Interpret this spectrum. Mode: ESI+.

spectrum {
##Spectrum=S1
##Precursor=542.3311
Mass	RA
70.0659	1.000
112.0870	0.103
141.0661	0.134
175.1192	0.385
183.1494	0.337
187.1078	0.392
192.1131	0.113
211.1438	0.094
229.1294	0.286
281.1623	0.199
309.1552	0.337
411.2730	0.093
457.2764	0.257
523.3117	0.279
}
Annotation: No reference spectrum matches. No formula scored well. Small ions: 141.0661 C6H9N2O2+, 112.0870 C5H10N3+, 70.0659 C4H8N+. Eluted at 530 s.

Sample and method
Species: Theonella swinhoei
MS platform: Q Exactive
Strain: yellow chemotype
Material: whole sponge
Data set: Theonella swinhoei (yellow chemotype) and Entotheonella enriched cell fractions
